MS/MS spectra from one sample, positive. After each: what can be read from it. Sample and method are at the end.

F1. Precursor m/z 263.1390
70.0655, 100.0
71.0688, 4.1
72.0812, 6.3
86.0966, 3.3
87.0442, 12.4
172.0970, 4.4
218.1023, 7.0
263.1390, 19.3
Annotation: Likely formula C14H18N2O3 ([M+H]+, ion C14H19N2O3+). tR 1.4 min.
Assigned peaks: 70.0655 C4H8N+ | 72.0812 C4H10N+ | 87.0442 C4H7O2+ | 172.0970 C8H14NO3+ loss of C6H5N | 263.1390 C14H19N2O3+ (precursor)
Chance of each structure for C14H18N2O3 [M+H]+: Prolylyphenylalanine, O=C(O)C(Cc1ccccc1)NC(=O)C1CCCN1, p=36% | something else, p=64%

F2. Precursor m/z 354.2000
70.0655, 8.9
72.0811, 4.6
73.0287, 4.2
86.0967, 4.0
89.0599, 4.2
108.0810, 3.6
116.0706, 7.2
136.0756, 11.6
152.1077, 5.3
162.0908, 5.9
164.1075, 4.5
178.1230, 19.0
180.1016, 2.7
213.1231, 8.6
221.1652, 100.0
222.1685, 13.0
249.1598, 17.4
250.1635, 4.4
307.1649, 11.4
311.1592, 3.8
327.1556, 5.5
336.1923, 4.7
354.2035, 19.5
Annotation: Tentative composition C17H28N3O5+. tR 1.4 min.
Assigned peaks: 70.0655 C4H8N+ | 72.0811 C4H10N+ | 73.0287 C3H5O2+ | 116.0706 C5H10NO2+ | 136.0756 C8H10NO+ | 152.1077 C9H14NO+ | 162.0908 C10H12NO+ | 164.1075 C10H14NO+ | 178.1230 C11H16NO+ | 213.1231 C10H17N2O3+ | 221.1652 C13H21N2O+ | 249.1598 C14H21N2O2+ | 307.1649 C16H23N2O4+ loss of CH5NO | 336.1923 C17H26N3O4+ loss of H2O | 354.2035 C17H28N3O5+ (precursor)

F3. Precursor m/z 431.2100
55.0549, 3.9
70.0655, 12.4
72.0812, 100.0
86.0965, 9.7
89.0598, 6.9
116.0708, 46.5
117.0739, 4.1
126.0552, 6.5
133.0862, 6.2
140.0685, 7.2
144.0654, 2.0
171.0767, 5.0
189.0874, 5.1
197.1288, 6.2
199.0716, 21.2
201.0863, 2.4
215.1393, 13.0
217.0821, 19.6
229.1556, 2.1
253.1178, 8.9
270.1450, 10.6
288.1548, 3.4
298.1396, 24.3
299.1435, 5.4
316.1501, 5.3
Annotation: By mass alone: 116.0708 C5H10NO2+, 89.0598 C4H9O2+, 86.0965 C5H12N+, 72.0812 C4H10N+, 70.0655 C4H8N+. tR 1.4 min.

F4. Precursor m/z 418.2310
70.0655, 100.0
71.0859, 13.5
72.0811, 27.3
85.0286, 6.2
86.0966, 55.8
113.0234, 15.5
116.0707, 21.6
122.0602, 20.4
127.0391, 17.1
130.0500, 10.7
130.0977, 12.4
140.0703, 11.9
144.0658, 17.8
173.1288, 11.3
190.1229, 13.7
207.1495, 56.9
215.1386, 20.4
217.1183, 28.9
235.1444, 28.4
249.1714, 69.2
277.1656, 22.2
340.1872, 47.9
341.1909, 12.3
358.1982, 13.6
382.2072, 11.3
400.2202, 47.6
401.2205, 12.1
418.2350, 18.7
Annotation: Precursor loses H2O to 400.2202. By mass alone: 144.0658 C6H10NO3+, 130.0500 C5H8NO3+, 116.0707 C5H10NO2+, 113.0234 C5H5O3+, 86.0966 C5H12N+, 85.0286 C4H5O2+, 72.0811 C4H10N+, 71.0859 C5H11+, 70.0655 C4H8N+. tR 1.5 min.

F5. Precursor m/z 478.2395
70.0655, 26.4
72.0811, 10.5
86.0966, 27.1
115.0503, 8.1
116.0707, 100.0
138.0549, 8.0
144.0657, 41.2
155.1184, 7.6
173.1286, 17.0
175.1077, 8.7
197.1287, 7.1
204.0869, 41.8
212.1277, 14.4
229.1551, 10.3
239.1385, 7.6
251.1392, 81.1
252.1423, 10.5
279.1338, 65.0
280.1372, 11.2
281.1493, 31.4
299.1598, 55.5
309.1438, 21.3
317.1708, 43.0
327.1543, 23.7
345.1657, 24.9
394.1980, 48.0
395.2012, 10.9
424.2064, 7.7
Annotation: Likely formula C20H35N3O10 ([M+H]+, ion C20H36N3O10+). tR 1.5 min.
Assigned peaks: 70.0655 C4H8N+ | 72.0811 C4H10N+ | 86.0966 C5H12N+ | 115.0503 C4H7N2O2+ | 116.0707 C5H10NO2+ | 138.0549 C7H8NO2+ | 144.0657 C6H10NO3+ | 155.1184 C8H15N2O+ | 173.1286 C8H17N2O2+ | 175.1077 C7H15N2O3+ | 197.1287 C10H17N2O2+ | 204.0869 C8H14NO5+ | 212.1277 C11H18NO3+ | 229.1551 C11H21N2O3+ | 239.1385 C12H19N2O3+ | 251.1392 C13H19N2O3+ | 281.1493 C14H21N2O4+ | 299.1598 C14H23N2O5+ | 317.1708 C14H25N2O6+ | 327.1543 C15H23N2O6+ | 345.1657 C15H25N2O7+ | 394.1980 C19H28N3O6+ loss of CH8O4 | 424.2064 C20H30N3O7+ loss of 3 H2O
Chance of each structure for C20H35N3O10 [M+H]+: CC(C)CC(NC(=O)C(CO)NCC(=O)C(O)C(O)C(O)CO)C(=O)N1CCCC1C(=O)O (in silico), p=7% | CCC(C)C(NC(=O)C(CO)NCC(=O)C(O)C(O)C(O)CO)C(=O)N1CCCC1C(=O)O (in silico), p=3% | something else, p=90%

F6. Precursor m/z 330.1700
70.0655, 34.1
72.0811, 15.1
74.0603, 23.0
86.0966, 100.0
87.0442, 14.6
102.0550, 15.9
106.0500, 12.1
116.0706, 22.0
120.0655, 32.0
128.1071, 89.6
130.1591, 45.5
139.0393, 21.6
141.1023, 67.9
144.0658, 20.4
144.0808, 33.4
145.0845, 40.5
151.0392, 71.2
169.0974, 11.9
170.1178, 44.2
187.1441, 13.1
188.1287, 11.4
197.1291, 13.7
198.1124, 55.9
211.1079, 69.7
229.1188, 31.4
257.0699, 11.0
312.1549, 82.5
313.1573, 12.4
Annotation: Likely formula C19H23NO4 ([M+H]+, ion C19H24NO4+). tR 1.5 min.
Assigned peaks: 70.0655 C4H8N+ | 72.0811 C4H10N+ | 74.0603 C3H8NO+ | 86.0966 C5H12N+ | 87.0442 C4H7O2+ | 102.0550 C4H8NO2+ | 106.0500 C3H8NO3+ | 116.0706 C5H10NO2+ | 120.0655 C4H10NO3+ | 128.1071 C7H14NO+ | 139.0393 C7H7O3+ | 144.0658 C6H10NO3+ | 144.0808 C10H10N+ | 151.0392 C8H7O3+ | 170.1178 C9H16NO2+ | 188.1287 C9H18NO3+ | 198.1124 C10H16NO3+
Chance of each structure for C19H23NO4 [M+H]+: Naloxol, C=CCN1CCC23c4c5ccc(O)c4OC2C(O)CCC3(O)C1C5, p=21% | something else, p=79%

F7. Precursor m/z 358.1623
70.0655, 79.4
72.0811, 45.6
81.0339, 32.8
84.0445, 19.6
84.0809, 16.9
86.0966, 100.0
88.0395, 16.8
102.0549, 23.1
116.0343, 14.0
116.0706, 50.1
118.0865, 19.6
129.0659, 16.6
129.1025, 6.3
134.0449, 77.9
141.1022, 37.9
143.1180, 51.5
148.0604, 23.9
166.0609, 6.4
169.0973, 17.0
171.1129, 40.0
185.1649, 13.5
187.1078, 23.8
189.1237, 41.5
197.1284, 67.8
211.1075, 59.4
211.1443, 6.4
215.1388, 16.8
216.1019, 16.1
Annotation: Likely formula C15H23N3O7 ([M+H]+, ion C15H24N3O7+). tR 1.5 min.
Assigned peaks: 70.0655 C4H8N+ | 72.0811 C4H10N+ | 81.0339 C5H5O+ | 84.0445 C4H6NO+ | 84.0809 C5H10N+ | 86.0966 C5H12N+ | 88.0395 C3H6NO2+ | 102.0549 C4H8NO2+ | 116.0343 C4H6NO3+ | 116.0706 C5H10NO2+ | 118.0865 C5H12NO2+ | 129.0659 C5H9N2O2+ | 129.1025 C6H13N2O+ | 134.0449 C4H8NO4+ | 141.1022 C7H13N2O+ | 143.1180 C7H15N2O+ | 148.0604 C5H10NO4+ | 166.0609 C7H8N3O2+ | 169.0973 C8H13N2O2+ | 171.1129 C8H15N2O2+ | 185.1649 C10H21N2O+ | 187.1078 C8H15N2O3+ | 189.1237 C8H17N2O3+ | 197.1284 C10H17N2O2+ | 211.1075 C10H15N2O3+ | 211.1443 C11H19N2O2+ | 215.1388 C10H19N2O3+ | 216.1019 C13H14NO2+

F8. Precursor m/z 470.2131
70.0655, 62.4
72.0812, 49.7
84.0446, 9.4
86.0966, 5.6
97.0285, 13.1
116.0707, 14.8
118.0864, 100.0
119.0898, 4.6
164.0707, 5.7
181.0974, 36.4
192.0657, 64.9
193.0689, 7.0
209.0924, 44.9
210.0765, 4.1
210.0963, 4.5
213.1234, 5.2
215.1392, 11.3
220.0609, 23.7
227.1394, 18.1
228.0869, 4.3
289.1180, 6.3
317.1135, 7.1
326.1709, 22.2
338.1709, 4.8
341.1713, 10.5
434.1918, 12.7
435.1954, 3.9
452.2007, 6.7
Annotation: Tentative formulas, best first: C21H32N3O9+, score 0.38. Precursor loses 2 H2O to 434.1918, C5H7NO3 to 341.1713. By mass alone: 118.0864 C5H12NO2+, 116.0707 C5H10NO2+, 86.0966 C5H12N+, 84.0446 C4H6NO+, 72.0812 C4H10N+, 70.0655 C4H8N+. tR 1.5 min.

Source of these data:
Organism or sample type: Homo sapiens
Instrument: Q Exactive
Material: feces
Method: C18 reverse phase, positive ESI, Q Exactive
Extract: ethanol-water (9:1)
Time: day 14
